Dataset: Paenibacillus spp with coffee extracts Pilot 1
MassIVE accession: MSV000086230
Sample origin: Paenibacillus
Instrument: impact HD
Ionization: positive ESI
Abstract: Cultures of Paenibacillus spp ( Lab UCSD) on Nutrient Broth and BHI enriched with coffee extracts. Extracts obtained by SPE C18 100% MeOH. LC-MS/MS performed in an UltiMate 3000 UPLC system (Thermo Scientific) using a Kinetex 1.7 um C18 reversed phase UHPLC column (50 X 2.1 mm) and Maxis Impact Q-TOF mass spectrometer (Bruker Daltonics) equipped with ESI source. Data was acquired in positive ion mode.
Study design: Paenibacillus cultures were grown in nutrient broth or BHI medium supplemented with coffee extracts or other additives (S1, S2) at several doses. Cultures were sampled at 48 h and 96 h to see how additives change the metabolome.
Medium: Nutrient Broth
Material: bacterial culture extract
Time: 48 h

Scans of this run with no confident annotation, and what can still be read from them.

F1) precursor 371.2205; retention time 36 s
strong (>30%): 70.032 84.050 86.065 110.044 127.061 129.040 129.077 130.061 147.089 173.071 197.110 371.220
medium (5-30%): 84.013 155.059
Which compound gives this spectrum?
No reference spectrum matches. Formula: undetermined.

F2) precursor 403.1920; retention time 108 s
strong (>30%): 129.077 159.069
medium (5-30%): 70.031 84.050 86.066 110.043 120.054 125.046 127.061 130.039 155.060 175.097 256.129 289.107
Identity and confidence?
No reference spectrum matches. Formula: undetermined.

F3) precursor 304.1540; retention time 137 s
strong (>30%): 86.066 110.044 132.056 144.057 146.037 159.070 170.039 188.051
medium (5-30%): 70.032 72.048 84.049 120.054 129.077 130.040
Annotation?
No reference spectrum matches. Formula: undetermined. Fragments with one fitting formula: 130.040 C7H4N3+.

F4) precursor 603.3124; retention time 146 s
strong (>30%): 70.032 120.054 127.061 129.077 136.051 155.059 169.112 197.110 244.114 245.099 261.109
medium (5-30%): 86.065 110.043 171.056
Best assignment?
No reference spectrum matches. Formula: undetermined.

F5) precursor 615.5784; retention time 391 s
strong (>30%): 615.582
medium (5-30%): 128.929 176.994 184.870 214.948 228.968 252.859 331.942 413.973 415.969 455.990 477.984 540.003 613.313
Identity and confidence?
Likely inorganic or metal-containing ion.

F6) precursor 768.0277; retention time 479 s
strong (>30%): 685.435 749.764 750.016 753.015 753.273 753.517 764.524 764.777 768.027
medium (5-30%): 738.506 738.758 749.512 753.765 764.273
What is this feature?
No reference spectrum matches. Formula: undetermined. Losses from the precursor: H2O to 750.016.

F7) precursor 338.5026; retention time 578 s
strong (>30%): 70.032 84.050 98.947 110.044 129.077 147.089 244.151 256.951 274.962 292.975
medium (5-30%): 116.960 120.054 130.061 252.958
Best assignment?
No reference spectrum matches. Formula: undetermined.
